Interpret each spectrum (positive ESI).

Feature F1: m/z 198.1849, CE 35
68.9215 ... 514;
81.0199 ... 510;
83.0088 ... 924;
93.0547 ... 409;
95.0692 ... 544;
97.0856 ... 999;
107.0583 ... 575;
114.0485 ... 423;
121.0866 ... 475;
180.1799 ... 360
Tentative composition C12H24NO+. A better scan would help confirm this. Much of the strong signal is not assigned to this ion. Eluted at 81.8 min.

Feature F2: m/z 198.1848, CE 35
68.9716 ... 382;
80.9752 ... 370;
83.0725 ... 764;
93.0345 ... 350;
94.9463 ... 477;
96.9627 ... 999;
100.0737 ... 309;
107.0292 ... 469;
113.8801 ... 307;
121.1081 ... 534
Tentative composition C12H24NO+. Much of the strong signal is not assigned to this ion. Eluted at 82.6 min.

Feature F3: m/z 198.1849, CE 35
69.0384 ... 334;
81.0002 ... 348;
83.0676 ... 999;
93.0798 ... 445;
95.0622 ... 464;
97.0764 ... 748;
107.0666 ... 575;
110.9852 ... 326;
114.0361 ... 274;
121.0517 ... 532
Tentative composition C12H24NO+. Much of the strong signal is not assigned to this ion. The spectrum may be mixed. Eluted at 82.2 min.

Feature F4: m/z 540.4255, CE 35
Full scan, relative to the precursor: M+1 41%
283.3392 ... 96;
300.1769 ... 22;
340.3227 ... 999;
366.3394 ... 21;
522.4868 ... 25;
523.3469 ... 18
Tentative composition C31H58NO6+. Eluted at 82.3 min.

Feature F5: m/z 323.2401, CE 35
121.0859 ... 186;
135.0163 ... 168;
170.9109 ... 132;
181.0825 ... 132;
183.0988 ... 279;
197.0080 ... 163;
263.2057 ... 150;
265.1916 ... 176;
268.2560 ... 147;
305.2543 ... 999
Small ions: 121.0859 C5H13O3+. Eluted at 82.5 min.

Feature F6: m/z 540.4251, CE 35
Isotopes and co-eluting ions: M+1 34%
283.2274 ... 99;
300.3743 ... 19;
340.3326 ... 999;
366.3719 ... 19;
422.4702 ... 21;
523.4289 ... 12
Tentative formulas, best first: C31H58NO6+ (79% of fragment height). Eluted at 82.5 min.

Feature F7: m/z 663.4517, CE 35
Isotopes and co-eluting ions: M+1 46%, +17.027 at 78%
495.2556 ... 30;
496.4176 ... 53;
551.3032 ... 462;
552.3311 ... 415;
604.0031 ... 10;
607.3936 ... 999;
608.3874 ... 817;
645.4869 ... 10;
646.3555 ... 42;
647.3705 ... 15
Tentative composition C42H64O4P+. Eluted at 81.6 min.

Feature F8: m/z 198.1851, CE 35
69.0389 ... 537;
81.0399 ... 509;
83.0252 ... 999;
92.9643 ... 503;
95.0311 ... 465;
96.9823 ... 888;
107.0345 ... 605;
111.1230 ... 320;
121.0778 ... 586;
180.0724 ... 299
Tentative composition C12H24NO+. Much of the strong signal is not assigned to this ion. Eluted at 81.8 min.

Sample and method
Instrument: LTQ-FT (Thermo Fisher Scientific)
Sample: blank or medium control
Title: LC-MS analysis of parsley
